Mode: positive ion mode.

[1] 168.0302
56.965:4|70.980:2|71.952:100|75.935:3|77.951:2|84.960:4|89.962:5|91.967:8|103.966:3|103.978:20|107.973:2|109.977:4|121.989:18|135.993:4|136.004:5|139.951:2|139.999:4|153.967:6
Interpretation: Reads as inorganic or metal-containing ion. Eluted at 25.1 min.

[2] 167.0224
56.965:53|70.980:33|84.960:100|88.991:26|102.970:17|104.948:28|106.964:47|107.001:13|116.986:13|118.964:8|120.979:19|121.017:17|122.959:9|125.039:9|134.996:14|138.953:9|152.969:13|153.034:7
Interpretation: Reads as inorganic or metal-containing ion. Eluted at 25.1 min.

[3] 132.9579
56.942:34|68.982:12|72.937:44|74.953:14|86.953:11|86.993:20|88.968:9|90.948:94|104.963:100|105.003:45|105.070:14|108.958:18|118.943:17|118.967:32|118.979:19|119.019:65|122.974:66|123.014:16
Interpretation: Reads as inorganic or metal-containing ion. Eluted at 25.0 min.

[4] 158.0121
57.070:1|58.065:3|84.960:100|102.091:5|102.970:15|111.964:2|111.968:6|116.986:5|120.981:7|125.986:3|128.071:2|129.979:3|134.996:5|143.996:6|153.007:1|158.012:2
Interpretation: Reads as calcium adduct ion (CaC4H8NO3+). Eluted at 25.1 min.

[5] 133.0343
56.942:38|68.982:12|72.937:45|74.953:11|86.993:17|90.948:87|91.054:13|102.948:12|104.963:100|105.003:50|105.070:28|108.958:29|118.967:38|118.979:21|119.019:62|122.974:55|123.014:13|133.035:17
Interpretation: Reads as magnesium adduct ion (MgC3H9O4+). This scan alone may not settle the call. Eluted at 25.1 min.

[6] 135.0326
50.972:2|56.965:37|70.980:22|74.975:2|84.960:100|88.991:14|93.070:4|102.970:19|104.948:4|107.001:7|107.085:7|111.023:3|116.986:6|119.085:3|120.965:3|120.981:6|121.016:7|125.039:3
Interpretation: Reads as calcium adduct ion (CaC3H11O3+). This scan alone may not settle the call. Eluted at 25.1 min.

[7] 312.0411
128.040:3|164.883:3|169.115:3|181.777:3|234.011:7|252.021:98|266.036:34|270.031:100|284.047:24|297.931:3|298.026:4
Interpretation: Mass differences fit CO to 284.047, C2H2O to 270.031, CH2O2 to 266.036, C2H4O2 to 252.021. Candidate ion formulas, none certain: C17H11ClNO3+, score 0.32; C9H15ClN3O5S+, score 0.10. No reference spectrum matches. Eluted at 25.1 min.

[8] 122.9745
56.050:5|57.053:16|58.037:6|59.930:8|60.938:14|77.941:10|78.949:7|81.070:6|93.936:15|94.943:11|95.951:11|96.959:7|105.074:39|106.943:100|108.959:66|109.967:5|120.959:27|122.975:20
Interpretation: Reads as inorganic or metal-containing ion. Eluted at 25.1 min.

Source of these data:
MS platform: Q Exactive HF
Study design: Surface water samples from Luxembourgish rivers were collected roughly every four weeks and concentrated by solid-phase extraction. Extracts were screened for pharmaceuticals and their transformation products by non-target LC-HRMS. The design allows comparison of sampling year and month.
Setting: river, Luxembourg monitoring
Extract: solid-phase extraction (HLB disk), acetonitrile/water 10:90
Method: LC-HRMS Q Exactive HF, positive mode
Material: river surface water
Project: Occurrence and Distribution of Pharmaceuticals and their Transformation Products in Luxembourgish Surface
